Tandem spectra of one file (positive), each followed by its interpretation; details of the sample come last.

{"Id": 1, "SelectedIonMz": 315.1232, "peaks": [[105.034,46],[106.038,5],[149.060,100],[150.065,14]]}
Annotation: Fragments: 149.060 C9H9O2+, 105.034 C7H5O+. Likely Diethylene glycol dibenzoate, O=C(OCCOCCOC(=O)c1ccccc1)c1ccccc1 (C18H18O5, [M+H]+). Retention time: 554 s.
Chance of each structure for C18H18O5 [M+H]+: 0.84 Diethylene glycol dibenzoate, O=C(OCCOCCOC(=O)c1ccccc1)c1ccccc1 | 0.16 not listed

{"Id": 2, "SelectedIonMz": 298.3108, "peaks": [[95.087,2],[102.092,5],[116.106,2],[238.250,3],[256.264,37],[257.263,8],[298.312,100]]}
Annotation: Mass differences fit C3H6 to 256.264. Fragments: 256.264 C16H34NO+, 102.092 C5H12NO+. Ion C19H40NO+, likely [M+H]+ of C19H39NO; structure open. Retention time: 556 s.

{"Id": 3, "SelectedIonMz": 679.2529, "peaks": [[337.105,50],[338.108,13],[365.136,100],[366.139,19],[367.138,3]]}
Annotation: Tentative formulas, best first: C40H39O10+ (100% of fragment height). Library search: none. Retention time: 570 s.

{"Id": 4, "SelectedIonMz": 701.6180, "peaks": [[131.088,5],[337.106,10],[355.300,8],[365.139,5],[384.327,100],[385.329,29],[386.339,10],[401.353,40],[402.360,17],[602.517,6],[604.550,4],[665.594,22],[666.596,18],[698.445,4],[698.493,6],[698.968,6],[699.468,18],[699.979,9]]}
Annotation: Mass differences fit 2 H2O to 665.594. Assigned ions: 665.594 C44H77N2O2+, 401.353 C26H45N2O+, 384.327 C26H42NO+. Best ion formula, uncertain: C44H81N2O4+. Retention time: 577 s.
Chance of each structure for C44H80N2O4 [M+H]+: 0.28 CCCCCCC(O)CCCCCCCCCCC(=O)NCc1cccc(CNC(=O)CCCCCCCCCCC(O)CCCCCC)c1 | 0.17 CCCCCCC(O)CCCCCCCCCCC(=O)NCc1ccc(CNC(=O)CCCCCCCCCCC(O)CCCCCC)cc1 | 0.03 CCCCCCCC(O)CCCCCCCCCC(=O)NCc1cccc(CNC(=O)CCCCCCCCCC(O)CCCCCCC)c1 | 0.52 not listed

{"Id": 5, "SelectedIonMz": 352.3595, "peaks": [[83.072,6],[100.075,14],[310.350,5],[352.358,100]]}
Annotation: Mass differences fit C2H2O to 310.350. Best ion formula, uncertain: C23H46NO+. Retention time: 591 s.

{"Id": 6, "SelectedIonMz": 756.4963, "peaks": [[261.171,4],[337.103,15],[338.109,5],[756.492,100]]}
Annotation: Best ion formula, uncertain: C40H70NO12+. This scan alone may not settle the call. Retention time: 618 s.

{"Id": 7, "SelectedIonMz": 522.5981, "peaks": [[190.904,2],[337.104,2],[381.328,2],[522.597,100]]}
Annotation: Composition C36H76N+; not identified further. Retention time: 633 s.

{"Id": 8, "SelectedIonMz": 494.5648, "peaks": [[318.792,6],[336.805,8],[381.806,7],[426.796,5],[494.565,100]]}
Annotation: Likely inorganic or metal-containing ion. This scan alone may not settle the call. Retention time: 634 s.

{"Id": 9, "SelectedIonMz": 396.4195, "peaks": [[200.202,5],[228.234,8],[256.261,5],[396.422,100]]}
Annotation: Assigned ions: 228.234 C14H30NO+, 200.202 C12H26NO+. Best ion formula, uncertain: C26H54NO+. Retention time: 651 s.

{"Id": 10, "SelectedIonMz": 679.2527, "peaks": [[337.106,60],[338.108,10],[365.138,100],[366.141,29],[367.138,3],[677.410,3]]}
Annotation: Tentative formulas, best first: C40H39O10+ (87% of fragment height). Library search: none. Retention time: 672 s.

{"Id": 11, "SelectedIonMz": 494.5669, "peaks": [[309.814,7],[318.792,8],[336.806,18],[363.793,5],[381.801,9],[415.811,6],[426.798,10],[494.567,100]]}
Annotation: Likely inorganic or metal-containing ion. Retention time: 674 s.

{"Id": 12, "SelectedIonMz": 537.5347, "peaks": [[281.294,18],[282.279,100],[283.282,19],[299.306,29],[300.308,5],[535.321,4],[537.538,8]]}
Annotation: Fragments: 299.306 C18H39N2O+, 282.279 C18H36NO+, 281.294 C18H37N2+. Tentatively N-[2-(hexadecanoylamino)ethyl]hexadecanamide, CCCCCCCCCCCCCCCC(=O)NCCNC(=O)CCCCCCCCCCCCCCC or a related isomer (C34H68N2O2, [M+H]+). Retention time: 718 s.
Chance of each structure for C34H68N2O2 [M+H]+: 0.68 N-[2-(hexadecanoylamino)ethyl]hexadecanamide, CCCCCCCCCCCCCCCC(=O)NCCNC(=O)CCCCCCCCCCCCCCC | 0.32 not listed

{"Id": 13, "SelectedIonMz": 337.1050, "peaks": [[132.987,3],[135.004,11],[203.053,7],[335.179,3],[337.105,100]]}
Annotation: Best ion formula, uncertain: C18H18NaO5+. Retention time: 731 s.

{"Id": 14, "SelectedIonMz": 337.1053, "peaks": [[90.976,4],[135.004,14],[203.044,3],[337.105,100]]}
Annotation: Best ion formula, uncertain: C18H18NaO5+. This scan alone may not settle the call. Retention time: 762 s.

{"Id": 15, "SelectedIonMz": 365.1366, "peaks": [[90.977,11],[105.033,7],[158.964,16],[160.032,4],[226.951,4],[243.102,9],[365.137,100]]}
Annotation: Best ion formula, uncertain: C20H22NaO5+. This scan alone may not settle the call. Retention time: 778 s.

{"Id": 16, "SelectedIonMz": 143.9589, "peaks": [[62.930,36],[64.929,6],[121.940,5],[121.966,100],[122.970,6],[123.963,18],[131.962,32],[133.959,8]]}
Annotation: Likely inorganic or metal-containing ion. Retention time: 779 s.

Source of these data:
Source given for the study: food fermentation metagenome
Acquired on: maXis
Study design: Untargeted LC-MS/MS metabolomics of commercial and homemade fermented beverages and related liquid foods (beer, wine, kombucha, spirits, kefir and others) from the Global FoodOmics project. Samples differ by product type and there is no experimental intervention.
Preparation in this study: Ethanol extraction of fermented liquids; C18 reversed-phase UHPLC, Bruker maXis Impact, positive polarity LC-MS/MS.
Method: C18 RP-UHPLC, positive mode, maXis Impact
Extract: ethanol
Project: GFOP - Food - Plate3 fermentedLQ
